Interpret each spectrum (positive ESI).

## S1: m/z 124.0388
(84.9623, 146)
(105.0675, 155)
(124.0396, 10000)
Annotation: Ion formula C6H6NO2+; adduct and structure open. This scan alone may not settle the call. Eluted at 6.0 min.

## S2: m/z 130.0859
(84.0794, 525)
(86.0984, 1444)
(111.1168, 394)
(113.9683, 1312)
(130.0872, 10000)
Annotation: Likely formula C6H11NO2 ([M+H]+, ion C6H12NO2+). Eluted at 6.0 min.

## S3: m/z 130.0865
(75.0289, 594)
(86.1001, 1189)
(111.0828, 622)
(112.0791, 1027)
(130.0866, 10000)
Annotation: Ion formula C6H12NO2+; adduct and structure open. Eluted at 6.0 min.

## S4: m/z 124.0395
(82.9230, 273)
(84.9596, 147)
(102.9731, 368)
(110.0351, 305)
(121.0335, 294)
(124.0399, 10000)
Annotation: Tentative composition C6H6NO2+. This scan alone may not settle the call. Eluted at 6.0 min.

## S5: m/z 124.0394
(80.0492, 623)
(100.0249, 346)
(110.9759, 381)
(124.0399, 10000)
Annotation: Likely formula C6H5NO2 ([M+H]+, ion C6H6NO2+). Eluted at 6.0 min.

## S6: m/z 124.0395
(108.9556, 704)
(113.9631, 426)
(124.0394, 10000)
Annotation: Ion formula C6H6NO2+; adduct and structure open. This scan alone may not settle the call. Eluted at 6.1 min.

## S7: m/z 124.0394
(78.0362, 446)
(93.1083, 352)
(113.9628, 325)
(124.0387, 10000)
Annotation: Ion formula C6H6NO2+; adduct and structure open. This scan alone may not settle the call. Eluted at 6.1 min.

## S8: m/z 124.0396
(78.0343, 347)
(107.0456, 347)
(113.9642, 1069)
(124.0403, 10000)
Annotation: Ion formula C6H6NO2+; adduct and structure open. This scan alone may not settle the call. Eluted at 6.1 min.

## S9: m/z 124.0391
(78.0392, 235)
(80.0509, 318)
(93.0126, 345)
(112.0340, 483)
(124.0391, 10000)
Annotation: Ion formula C6H6NO2+; adduct and structure open. This scan alone may not settle the call. Eluted at 6.2 min.

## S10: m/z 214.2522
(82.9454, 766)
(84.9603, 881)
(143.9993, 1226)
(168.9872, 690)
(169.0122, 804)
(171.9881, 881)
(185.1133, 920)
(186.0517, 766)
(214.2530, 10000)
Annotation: Tentative composition C14H32N+. This scan alone may not settle the call. Eluted at 6.2 min.

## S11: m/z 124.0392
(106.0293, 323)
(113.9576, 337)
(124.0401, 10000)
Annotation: Tentative composition C6H6NO2+. Eluted at 6.2 min.

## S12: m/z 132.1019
(86.0978, 6909) C5H12N+ (CH2O2 lost)
(87.1015, 508)
(109.0484, 621)
(111.0255, 904)
(112.0287, 490)
(113.9644, 490)
(132.1011, 10000) C6H14NO2+ precursor
Annotation: Likely formula C6H13NO2 ([M+H]+, ion C6H14NO2+). Likely class: Carboxylic acids and derivatives. This scan alone may not settle the call. Eluted at 6.2 min.
Structure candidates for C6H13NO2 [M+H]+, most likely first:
  Leucine, CC(C)CC(N)C(=O)O, p=0.19
  Isoleucine, CCC(C)C(N)C(=O)O, p=0.04
  other, p=0.77

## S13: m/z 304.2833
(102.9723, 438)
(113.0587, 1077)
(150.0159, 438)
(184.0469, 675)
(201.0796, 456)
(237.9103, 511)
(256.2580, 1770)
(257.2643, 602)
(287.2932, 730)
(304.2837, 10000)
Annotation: Tentative composition C17H38NO3+. This scan alone may not settle the call. Eluted at 6.3 min.

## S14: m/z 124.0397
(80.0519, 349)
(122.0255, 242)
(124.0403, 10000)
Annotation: Tentative composition C6H6NO2+. This scan alone may not settle the call. Eluted at 6.3 min.

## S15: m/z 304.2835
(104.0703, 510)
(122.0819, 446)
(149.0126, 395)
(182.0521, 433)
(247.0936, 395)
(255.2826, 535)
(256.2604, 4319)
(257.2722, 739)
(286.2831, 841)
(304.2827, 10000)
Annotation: Tentative composition C17H38NO3+. This scan alone may not settle the call. Eluted at 6.3 min.

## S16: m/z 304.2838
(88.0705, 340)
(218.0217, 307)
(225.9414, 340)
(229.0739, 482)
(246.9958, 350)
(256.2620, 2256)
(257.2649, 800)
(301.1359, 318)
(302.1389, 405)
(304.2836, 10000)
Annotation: Tentative composition C17H38NO3+. This scan alone may not settle the call. Eluted at 6.3 min.

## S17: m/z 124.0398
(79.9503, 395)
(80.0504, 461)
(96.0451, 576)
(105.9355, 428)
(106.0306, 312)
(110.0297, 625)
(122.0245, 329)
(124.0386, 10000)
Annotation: Ion formula C6H6NO2+; adduct and structure open. Eluted at 6.4 min.

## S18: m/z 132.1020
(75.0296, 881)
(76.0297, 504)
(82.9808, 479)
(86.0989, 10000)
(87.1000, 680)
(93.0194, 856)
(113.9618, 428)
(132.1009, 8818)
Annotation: Ion formula C6H14NO2+; adduct and structure open. This scan alone may not settle the call. Eluted at 6.4 min.

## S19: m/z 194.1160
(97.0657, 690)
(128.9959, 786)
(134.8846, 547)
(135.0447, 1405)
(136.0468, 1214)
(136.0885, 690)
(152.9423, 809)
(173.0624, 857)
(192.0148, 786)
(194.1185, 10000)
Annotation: Ion formula C11H16NO2+; adduct and structure open. This scan alone may not settle the call. Eluted at 6.5 min.

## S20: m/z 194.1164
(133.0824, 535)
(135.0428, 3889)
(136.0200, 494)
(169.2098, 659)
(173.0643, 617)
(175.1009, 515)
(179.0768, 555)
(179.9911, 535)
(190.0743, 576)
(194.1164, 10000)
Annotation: Tentative composition C11H16NO2+. This scan alone may not settle the call. Eluted at 6.5 min.

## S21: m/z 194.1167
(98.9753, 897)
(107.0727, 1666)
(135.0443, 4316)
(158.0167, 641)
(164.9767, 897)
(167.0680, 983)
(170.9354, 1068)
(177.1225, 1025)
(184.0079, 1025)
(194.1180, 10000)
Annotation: Tentative composition C11H16NO2+. This scan alone may not settle the call. Eluted at 6.5 min.

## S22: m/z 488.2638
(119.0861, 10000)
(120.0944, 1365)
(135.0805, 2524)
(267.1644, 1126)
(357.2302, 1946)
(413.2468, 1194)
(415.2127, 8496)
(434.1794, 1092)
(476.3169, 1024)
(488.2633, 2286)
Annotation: Ranked ion formulas (unconfirmed): C27H38NO7+ (score 0.19, explains 72%). Fragments with one fitting formula: 119.0861 C9H11+. Eluted at 6.5 min.

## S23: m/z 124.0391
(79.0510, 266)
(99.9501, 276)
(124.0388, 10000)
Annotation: Tentative composition C6H6NO2+. This scan alone may not settle the call. Eluted at 6.6 min.

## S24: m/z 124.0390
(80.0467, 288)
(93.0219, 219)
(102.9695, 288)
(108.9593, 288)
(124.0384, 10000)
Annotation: Tentative composition C6H6NO2+. This scan alone may not settle the call. Eluted at 6.6 min.

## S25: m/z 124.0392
(80.0505, 649) C5H6N+ (CO2 lost)
(93.0243, 383)
(96.0455, 277) C5H6NO+ (CO lost)
(105.0351, 256)
(124.0392, 10000) C6H6NO2+ precursor
Annotation: Likely formula C6H5NO2 ([M+H]+, ion C6H6NO2+). Likely class: Pyridines and derivatives. Eluted at 6.7 min.
Structure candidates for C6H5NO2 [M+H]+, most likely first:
  nicotinic acid, O=C(O)c1cccnc1, p=0.32
  Isonicotinic acid, O=C(O)c1ccncc1, p=0.13
  other, p=0.55

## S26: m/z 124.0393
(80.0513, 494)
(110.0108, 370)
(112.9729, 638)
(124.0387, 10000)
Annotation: Tentative composition C6H6NO2+. This scan alone may not settle the call. Eluted at 6.7 min.

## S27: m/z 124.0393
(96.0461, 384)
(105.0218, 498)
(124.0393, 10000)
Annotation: Likely formula C6H5NO2 ([M+H]+, ion C6H6NO2+). This scan alone may not settle the call. Eluted at 6.8 min.
Structure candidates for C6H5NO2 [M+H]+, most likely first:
  nicotinic acid, O=C(O)c1cccnc1, p=0.22
  Isonicotinic acid, O=C(O)c1ccncc1, p=0.06
  other, p=0.72

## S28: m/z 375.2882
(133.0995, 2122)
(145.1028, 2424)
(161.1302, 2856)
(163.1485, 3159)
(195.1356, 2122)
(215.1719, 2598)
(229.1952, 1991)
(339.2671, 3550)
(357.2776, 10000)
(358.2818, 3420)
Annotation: Ion formula C24H39O3+; adduct and structure open. Much of the strong signal is not assigned to this ion. Eluted at 6.8 min.

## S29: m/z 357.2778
(119.0863, 563) C9H11+
(135.1170, 570) C10H15+
(189.1632, 596) C14H21+
(195.1382, 729) C12H19O2+
(215.1787, 1378) C16H23+
(229.1924, 629) C17H25+
(243.2096, 656) C18H27+
(247.1714, 490) C16H23O2+
(339.2640, 682)
(357.2775, 10000) C24H37O2+ precursor
Annotation: Tentative composition C24H37O2+. Eluted at 6.8 min.

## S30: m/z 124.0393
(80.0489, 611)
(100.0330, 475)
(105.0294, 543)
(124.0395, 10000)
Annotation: Likely formula C6H5NO2 ([M+H]+, ion C6H6NO2+). Eluted at 6.8 min.

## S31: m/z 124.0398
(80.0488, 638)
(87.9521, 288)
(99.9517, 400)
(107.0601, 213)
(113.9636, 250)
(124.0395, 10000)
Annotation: Tentative composition C6H6NO2+. Eluted at 6.9 min.

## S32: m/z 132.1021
(86.0979, 10000) C5H12N+ (CH2O2 lost)
(87.1083, 809)
(104.9871, 613)
(109.0285, 858)
(112.0289, 588)
(113.9651, 833)
(117.0509, 1226)
(122.0169, 637)
(132.1026, 9438) C6H14NO2+ precursor
Annotation: Tentatively Leucine, CC(C)CC(N)C(=O)O or a related isomer (C6H13NO2, [M+H]+). This scan alone may not settle the call. Eluted at 6.9 min.
Structure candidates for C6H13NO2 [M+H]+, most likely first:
  Leucine, CC(C)CC(N)C(=O)O, p=0.60
  Isoleucine, CCC(C)C(N)C(=O)O, p=0.05
  other, p=0.35

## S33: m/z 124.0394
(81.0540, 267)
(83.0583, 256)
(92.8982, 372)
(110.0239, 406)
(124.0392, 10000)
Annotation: Ion formula C6H6NO2+; adduct and structure open. This scan alone may not settle the call. Eluted at 7.1 min.

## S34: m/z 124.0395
(96.0449, 623) C5H6NO+ (CO lost)
(99.9493, 245)
(124.0397, 10000) C6H6NO2+ precursor
Annotation: Likely nicotinic acid, O=C(O)c1cccnc1 (C6H5NO2, [M+H]+). Likely class: Pyridines and derivatives. This scan alone may not settle the call. Eluted at 7.1 min.
Structure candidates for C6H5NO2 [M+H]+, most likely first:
  nicotinic acid, O=C(O)c1cccnc1, p=0.76
  Isonicotinic acid, O=C(O)c1ccncc1, p=0.05
  other, p=0.19

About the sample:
Mass spectrometer: maXis
Run type: blank
Study: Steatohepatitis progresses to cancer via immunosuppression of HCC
Tags: HCC, NAFLD, NASH
